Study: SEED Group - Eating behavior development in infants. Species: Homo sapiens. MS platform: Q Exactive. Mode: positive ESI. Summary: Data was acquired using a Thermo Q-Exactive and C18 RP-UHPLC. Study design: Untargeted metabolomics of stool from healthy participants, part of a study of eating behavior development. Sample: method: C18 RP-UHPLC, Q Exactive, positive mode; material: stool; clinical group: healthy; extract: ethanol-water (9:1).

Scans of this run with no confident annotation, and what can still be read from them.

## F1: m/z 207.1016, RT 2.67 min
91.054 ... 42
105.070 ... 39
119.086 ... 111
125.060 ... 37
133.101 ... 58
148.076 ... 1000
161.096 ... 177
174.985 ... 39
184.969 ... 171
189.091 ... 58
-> The ion is C12H15O3+. Some main peaks are unassigned, so the spectrum may be mixed.

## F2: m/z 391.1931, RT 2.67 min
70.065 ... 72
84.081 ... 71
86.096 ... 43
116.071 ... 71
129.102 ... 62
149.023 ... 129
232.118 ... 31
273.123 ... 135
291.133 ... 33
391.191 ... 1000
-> By mass alone: 129.102 C6H13N2O+, 116.071 C5H10NO2+, 86.096 C5H12N+, 84.081 C5H10N+, 70.065 C4H8N+. Often a marker: 86.096 (leucine or isoleucine immonium), 84.081 (lysine or pipecolate immonium), 70.065 (proline immonium); isomers are possible. No confident formula. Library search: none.

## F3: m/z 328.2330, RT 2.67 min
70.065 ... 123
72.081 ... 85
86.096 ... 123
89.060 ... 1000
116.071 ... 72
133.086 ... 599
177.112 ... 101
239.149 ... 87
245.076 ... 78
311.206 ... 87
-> C14H34NO7+; most likely C14H30O7 as [M+NH4]+. No structure assigned. Class: Organooxygen compounds. (p = 0.90).
Fragment ions: 89.060 C4H9O2+; 177.112 C8H17O4+; 239.149 C10H23O6+; 311.206 C14H31O7+
Ranked candidates for C14H30O7 [M+NH4]+: 0.48 CCOCCOCCOCCOCCOCCOCCO; 0.03 CCC(O)COCCOCCOCCOCCOCCO; 0.49 none of these

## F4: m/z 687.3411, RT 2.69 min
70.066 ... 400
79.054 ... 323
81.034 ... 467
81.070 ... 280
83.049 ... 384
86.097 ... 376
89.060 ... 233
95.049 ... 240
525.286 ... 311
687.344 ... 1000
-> By mass alone: 95.049 C6H7O+, 89.060 C4H9O2+, 86.097 C5H12N+, 83.049 C5H7O+, 81.070 C6H9+, 81.034 C5H5O+, 79.054 C6H7+, 70.066 C4H8N+. Often a marker: 89.060 (polyethylene glycol unit), 86.097 (leucine or isoleucine immonium), 70.066 (proline immonium); isomers are possible. No confident formula. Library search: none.

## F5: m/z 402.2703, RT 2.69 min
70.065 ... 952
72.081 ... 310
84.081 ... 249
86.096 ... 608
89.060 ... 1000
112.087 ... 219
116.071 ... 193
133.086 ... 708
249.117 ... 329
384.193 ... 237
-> Ion formula probably C17H40NO9+. This scan alone may not settle the call. (p = 0.85).
Fragment ions: 89.060 C4H9O2+

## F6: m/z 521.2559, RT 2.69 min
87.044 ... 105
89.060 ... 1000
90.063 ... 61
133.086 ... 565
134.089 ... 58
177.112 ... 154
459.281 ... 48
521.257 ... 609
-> C22H42NaO12+; most likely C22H42O12 as [M+Na]+. No structure assigned. This ion alone may not settle the call. (p = 0.88).
Fragment ions: 87.044 C4H7O2+; 89.060 C4H9O2+; 177.112 C8H17O4+; 521.257 precursor

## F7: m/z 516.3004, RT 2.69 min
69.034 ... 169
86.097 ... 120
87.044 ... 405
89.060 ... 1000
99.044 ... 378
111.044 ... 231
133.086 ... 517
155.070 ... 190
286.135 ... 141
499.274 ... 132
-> Ion formula probably C22H46NO12+. (p = 0.69).
Fragment ions: 69.034 C4H5O+; 87.044 C4H7O2+; 89.060 C4H9O2+; 99.044 C5H7O2+; 111.044 C6H7O2+; 155.070 C8H11O3+; 499.274 C22H43O12+
Ranked candidates for C22H42O12 [M+NH4]+: 0.28 OCCOCCOCCOCCOC1COC2C(OCCOCCOCCOCCO)COC12; 0.06 O=C(CCCCC(=O)OCCOCCOCCOCCO)OCCOCCOCCOCCO; 0.03 OCCOCCOCCOCCOCCOC1COC2C(OCCOCCOCCO)COC12 (in silico); 0.63 none of these

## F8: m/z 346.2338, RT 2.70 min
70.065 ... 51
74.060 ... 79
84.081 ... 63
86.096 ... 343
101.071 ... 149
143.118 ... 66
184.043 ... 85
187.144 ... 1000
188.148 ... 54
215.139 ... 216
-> [M+H]+ of C16H31N3O5; a weak lead is Thr-Leu-Ile, CCC(C)C(NC(=O)C(CC(C)C)NC(=O)C(N)C(C)O)C(=O)O or something close to it. Class: Polypeptides. (p = 0.52).
Fragment ions: 70.065 C4H8N+; 74.060 C3H8NO+; 84.081 C5H10N+; 86.096 C5H12N+; 101.071 C4H9N2O+; 143.118 C7H15N2O+; 187.144 C9H19N2O2+; 215.139 C10H19N2O3+
Ranked candidates for C16H31N3O5 [M+H]+: 0.13 Thr-Ile-Ile, CCC(C)C(NC(=O)C(NC(=O)C(N)C(C)O)C(C)CC)C(=O)O; 0.07 Thr-Ile-Leu, CCC(C)C(NC(=O)C(N)C(C)O)C(=O)NC(CC(C)C)C(=O)O; 0.05 Thr-Leu-Ile, CCC(C)C(NC(=O)C(CC(C)C)NC(=O)C(N)C(C)O)C(=O)O; 0.75 none of these

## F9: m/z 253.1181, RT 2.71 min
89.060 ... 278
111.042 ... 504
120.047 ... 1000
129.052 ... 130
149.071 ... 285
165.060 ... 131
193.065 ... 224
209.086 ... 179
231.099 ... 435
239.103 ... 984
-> By mass alone: 89.060 C4H9O2+. Often a marker: 89.060 (polyethylene glycol unit); isomers are possible. No confident formula. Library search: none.

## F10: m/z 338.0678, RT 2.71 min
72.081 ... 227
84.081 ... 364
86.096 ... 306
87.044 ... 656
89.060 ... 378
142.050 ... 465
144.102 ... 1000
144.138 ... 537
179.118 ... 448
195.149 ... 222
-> By mass alone: 142.050 C6H8NO3+, 89.060 C4H9O2+, 87.044 C4H7O2+, 86.096 C5H12N+, 84.081 C5H10N+, 72.081 C4H10N+. Often a marker: 89.060 (polyethylene glycol unit), 86.096 (leucine or isoleucine immonium), 84.081 (lysine or pipecolate immonium); isomers are possible. No confident formula. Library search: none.

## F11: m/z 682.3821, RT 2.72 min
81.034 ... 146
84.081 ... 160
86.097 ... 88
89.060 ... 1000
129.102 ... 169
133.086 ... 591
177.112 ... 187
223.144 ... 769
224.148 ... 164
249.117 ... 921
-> Ion formula probably C28H60NO17+. (p = 0.77).
Fragment ions: 81.034 C5H5O+; 89.060 C4H9O2+; 177.112 C8H17O4+

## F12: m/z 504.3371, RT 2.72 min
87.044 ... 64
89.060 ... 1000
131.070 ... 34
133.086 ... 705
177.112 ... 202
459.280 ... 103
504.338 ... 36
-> [M+NH4]+ of C22H46O11; best candidate, uncertain: CCOCCOCCOCCOCCOCCOCCOCCOCCOCCOCCO. Class: Organooxygen compounds. (p = 0.64).
Fragment ions: 87.044 C4H7O2+; 89.060 C4H9O2+; 177.112 C8H17O4+; 459.280 C20H43O11+; 504.338 precursor
Ranked candidates for C22H46O11 [M+NH4]+: 0.64 CCOCCOCCOCCOCCOCCOCCOCCOCCOCCOCCO; 0.03 OCCOCCOCCOCCOCCCCOCCOCCOCCOCCOCCO; 0.33 none of these

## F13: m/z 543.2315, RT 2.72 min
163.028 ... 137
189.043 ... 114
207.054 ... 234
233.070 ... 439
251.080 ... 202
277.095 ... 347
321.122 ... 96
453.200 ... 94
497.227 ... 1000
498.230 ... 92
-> Ion formula probably C26H36N2NaO9+. This ion alone may not settle the call. (p = 0.69).
Fragment ions: 189.043 C11H6N2Na+; 277.095 C15H14N2NaO2+; 321.122 C17H18N2NaO3+; 497.227 C25H34N2NaO7+

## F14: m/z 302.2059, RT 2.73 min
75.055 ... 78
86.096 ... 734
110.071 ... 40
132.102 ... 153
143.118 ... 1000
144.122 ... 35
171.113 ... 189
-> [M+H]+ of C14H27N3O4; a weak lead is Gly-Leu-Ile, CCC(C)C(NC(=O)C(CC(C)C)NC(=O)CN)C(=O)O or something close to it. (p = 0.50).
Fragment ions: 75.055 C2H7N2O+; 86.096 C5H12N+; 110.071 C5H8N3+; 132.102 C6H14NO2+; 143.118 C7H15N2O+; 171.113 C8H15N2O2+
Ranked candidates for C14H27N3O4 [M+H]+: 0.17 Gly-Ile-Ile, CCC(C)C(NC(=O)C(NC(=O)CN)C(C)CC)C(=O)O; 0.05 Gly-Leu-Ile, CCC(C)C(NC(=O)C(CC(C)C)NC(=O)CN)C(=O)O; 0.04 Gly-Ile-Leu, CCC(C)C(NC(=O)CN)C(=O)NC(CC(C)C)C(=O)O; 0.74 none of these

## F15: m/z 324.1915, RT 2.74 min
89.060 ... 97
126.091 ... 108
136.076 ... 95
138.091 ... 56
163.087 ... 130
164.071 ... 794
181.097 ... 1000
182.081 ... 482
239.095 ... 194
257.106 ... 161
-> Ion formula probably C16H26N3O4+. (p = 0.51).
Fragment ions: 126.091 C7H12NO+; 136.076 C8H10NO+; 138.091 C8H12NO+; 163.087 C9H11N2O+; 164.071 C9H10NO2+; 181.097 C9H13N2O2+; 182.081 C9H12NO3+

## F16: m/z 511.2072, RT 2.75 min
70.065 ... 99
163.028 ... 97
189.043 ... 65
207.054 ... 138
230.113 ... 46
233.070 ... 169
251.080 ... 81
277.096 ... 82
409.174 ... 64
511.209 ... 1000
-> By mass alone: 70.065 C4H8N+. Often a marker: 70.065 (proline immonium); isomers are possible. No confident formula. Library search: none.

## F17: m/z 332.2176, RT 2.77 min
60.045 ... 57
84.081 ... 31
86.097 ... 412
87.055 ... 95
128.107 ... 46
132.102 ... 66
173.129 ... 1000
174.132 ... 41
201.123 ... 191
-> [M+H]+ of C15H29N3O5; a weak lead is Ser-Ile-Leu, CCC(C)C(NC(=O)C(N)CO)C(=O)NC(CC(C)C)C(=O)O or something close to it. Class: Carboxylic acids and derivatives. (p = 0.51).
Fragment ions: 60.045 C2H6NO+; 86.097 C5H12N+; 87.055 C3H7N2O+; 128.107 C7H14NO+; 132.102 C6H14NO2+; 173.129 C8H17N2O2+; 201.123 C9H17N2O3+
Ranked candidates for C15H29N3O5 [M+H]+: 0.16 Ser-Ile-Ile, CCC(C)C(NC(=O)C(NC(=O)C(N)CO)C(C)CC)C(=O)O; 0.10 Ser-Ile-Leu, CCC(C)C(NC(=O)C(N)CO)C(=O)NC(CC(C)C)C(=O)O; 0.04 Ser-Leu-Leu, CC(C)CC(NC(=O)C(CC(C)C)NC(=O)C(N)CO)C(=O)O; 0.04 Ser-Leu-Ile, CCC(C)C(NC(=O)C(CC(C)C)NC(=O)C(N)CO)C(=O)O; 0.66 none of these

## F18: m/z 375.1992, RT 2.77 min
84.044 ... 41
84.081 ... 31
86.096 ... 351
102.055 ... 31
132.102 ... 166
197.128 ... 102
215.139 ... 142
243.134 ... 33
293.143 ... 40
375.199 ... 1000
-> By mass alone: 132.102 C6H14NO2+, 102.055 C4H8NO2+, 86.096 C5H12N+, 84.081 C5H10N+, 84.044 C4H6NO+. Often a marker: 86.096 (leucine or isoleucine immonium); isomers are possible. No confident formula. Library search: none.

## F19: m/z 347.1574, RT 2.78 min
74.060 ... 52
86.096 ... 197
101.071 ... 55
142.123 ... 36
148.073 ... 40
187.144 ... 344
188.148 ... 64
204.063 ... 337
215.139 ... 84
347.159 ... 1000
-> By mass alone: 142.123 C8H16NO+, 101.071 C4H9N2O+, 86.096 C5H12N+, 74.060 C3H8NO+. Candidate ion formulas, none certain: C16H24N2NaO5+ (score 0.14, explains 85%). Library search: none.

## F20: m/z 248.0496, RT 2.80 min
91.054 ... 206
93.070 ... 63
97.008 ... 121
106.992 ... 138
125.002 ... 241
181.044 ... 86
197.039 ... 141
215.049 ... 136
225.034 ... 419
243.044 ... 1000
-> By mass alone: 93.070 C7H9+, 91.054 C7H7+. Often a marker: 91.054 (benzyl or tropylium); isomers are possible. No confident formula. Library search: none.

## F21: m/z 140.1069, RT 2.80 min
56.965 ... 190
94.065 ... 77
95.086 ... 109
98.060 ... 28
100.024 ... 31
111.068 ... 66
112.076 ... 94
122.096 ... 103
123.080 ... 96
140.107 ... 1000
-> The ion is C8H14NO+. (p = 0.97).
Fragment ions: 94.065 C6H8N+; 95.086 C7H11+; 98.060 C5H8NO+; 112.076 C6H10NO+; 122.096 C8H12N+; 123.080 C8H11O+; 140.107 precursor

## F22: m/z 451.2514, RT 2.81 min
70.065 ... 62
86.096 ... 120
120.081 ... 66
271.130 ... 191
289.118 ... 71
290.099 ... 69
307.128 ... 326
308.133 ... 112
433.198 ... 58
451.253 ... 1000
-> By mass alone: 120.081 C8H10N+, 86.096 C5H12N+, 70.065 C4H8N+. Often a marker: 120.081 (phenylalanine immonium), 86.096 (leucine or isoleucine immonium), 70.065 (proline immonium); isomers are possible. No confident formula. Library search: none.

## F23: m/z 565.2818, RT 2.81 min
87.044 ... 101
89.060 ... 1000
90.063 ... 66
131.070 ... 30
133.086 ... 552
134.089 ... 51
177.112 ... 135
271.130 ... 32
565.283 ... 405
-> C24H46NaO13+; most likely C24H46O13 as [M+Na]+. No structure assigned. This ion alone may not settle the call. (p = 0.81).
Fragment ions: 87.044 C4H7O2+; 89.060 C4H9O2+; 177.112 C8H17O4+; 565.283 precursor

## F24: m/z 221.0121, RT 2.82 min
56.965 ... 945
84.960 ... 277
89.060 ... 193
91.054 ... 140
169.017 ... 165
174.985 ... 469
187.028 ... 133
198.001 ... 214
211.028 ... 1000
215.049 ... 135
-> Reads as calcium adduct ion (CaC9H9O4+). (p = 0.66)

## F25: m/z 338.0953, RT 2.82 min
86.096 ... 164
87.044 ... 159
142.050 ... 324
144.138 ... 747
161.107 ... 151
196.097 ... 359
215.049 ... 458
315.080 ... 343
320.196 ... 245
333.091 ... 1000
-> By mass alone: 142.050 C6H8NO3+, 87.044 C4H7O2+, 86.096 C5H12N+. Often a marker: 86.096 (leucine or isoleucine immonium); isomers are possible. No confident formula. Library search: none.

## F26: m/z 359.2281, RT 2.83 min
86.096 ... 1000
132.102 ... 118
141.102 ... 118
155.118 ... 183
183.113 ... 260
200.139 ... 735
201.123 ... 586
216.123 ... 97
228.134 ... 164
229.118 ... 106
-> [M+H]+ of C16H30N4O5; a weak lead is Asn-Leu-Ile, CCC(C)C(NC(=O)C(CC(C)C)NC(=O)C(N)CC(N)=O)C(=O)O or something close to it. Class: Polypeptides. (p = 0.52).
Fragment ions: 86.096 C5H12N+; 132.102 C6H14NO2+; 141.102 C7H13N2O+; 155.118 C8H15N2O+; 183.113 C9H15N2O2+; 200.139 C9H18N3O2+; 201.123 C9H17N2O3+; 216.123 C10H18NO4+; 228.134 C10H18N3O3+; 229.118 C10H17N2O4+

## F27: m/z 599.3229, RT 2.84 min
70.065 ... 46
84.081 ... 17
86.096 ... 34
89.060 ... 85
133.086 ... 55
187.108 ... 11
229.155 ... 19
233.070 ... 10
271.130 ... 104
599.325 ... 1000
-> By mass alone: 89.060 C4H9O2+, 86.096 C5H12N+, 84.081 C5H10N+, 70.065 C4H8N+. Often a marker: 89.060 (polyethylene glycol unit), 86.096 (leucine or isoleucine immonium), 84.081 (lysine or pipecolate immonium); isomers are possible. No confident formula. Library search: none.

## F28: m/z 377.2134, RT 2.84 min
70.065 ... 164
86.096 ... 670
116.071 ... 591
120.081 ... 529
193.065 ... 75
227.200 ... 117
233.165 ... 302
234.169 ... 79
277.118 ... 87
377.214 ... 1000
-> By mass alone: 120.081 C8H10N+, 116.071 C5H10NO2+, 86.096 C5H12N+, 70.065 C4H8N+. Often a marker: 120.081 (phenylalanine immonium), 86.096 (leucine or isoleucine immonium), 70.065 (proline immonium); isomers are possible. No confident formula. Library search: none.

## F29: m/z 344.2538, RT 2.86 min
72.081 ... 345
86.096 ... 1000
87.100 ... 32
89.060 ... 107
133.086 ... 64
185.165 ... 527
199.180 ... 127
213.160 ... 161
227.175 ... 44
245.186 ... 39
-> [M+H]+ of C17H33N3O4; a weak lead is Val-Leu-Ile, CCC(C)C(NC(=O)C(CC(C)C)NC(=O)C(N)C(C)C)C(=O)O or something close to it. Class: Polypeptides. (p = 0.52).
Fragment ions: 72.081 C4H10N+; 86.096 C5H12N+; 185.165 C10H21N2O+; 199.180 C11H23N2O+; 213.160 C11H21N2O2+; 227.175 C12H23N2O2+
Ranked candidates for C17H33N3O4 [M+H]+: 0.06 Val-Ile-Ile, CCC(C)C(NC(=O)C(NC(=O)C(N)C(C)C)C(C)CC)C(=O)O; 0.04 Val-Ile-Leu, CCC(C)C(NC(=O)C(N)C(C)C)C(=O)NC(CC(C)C)C(=O)O; 0.03 Val-Leu-Ile, CCC(C)C(NC(=O)C(CC(C)C)NC(=O)C(N)C(C)C)C(=O)O; 0.87 none of these

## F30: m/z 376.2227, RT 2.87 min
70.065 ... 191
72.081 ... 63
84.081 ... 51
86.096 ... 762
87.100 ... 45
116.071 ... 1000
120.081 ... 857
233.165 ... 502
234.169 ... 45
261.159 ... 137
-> [M+H]+ of C20H29N3O4; a weak lead is Leu-Phe-Pro, CC(C)CC(N)C(=O)NC(Cc1ccccc1)C(=O)N1CCCC1C(=O)O or something close to it. (p = 0.52).
Fragment ions: 70.065 C4H8N+; 72.081 C4H10N+; 84.081 C5H10N+; 86.096 C5H12N+; 116.071 C5H10NO2+; 120.081 C8H10N+; 233.165 C14H21N2O+; 261.159 C15H21N2O2+
Ranked candidates for C20H29N3O4 [M+H]+: 0.25 Leu-Phe-Pro, CC(C)CC(N)C(=O)NC(Cc1ccccc1)C(=O)N1CCCC1C(=O)O; 0.09 Ile-Phe-Pro, CCC(C)C(N)C(=O)NC(Cc1ccccc1)C(=O)N1CCCC1C(=O)O; 0.04 Phe-Leu-Pro, CC(C)CC(NC(=O)C(N)Cc1ccccc1)C(=O)N1CCCC1C(=O)O; 0.04 Phe-Ile-Pro, CCC(C)C(NC(=O)C(N)Cc1ccccc1)C(=O)N1CCCC1C(=O)O; 0.58 none of these
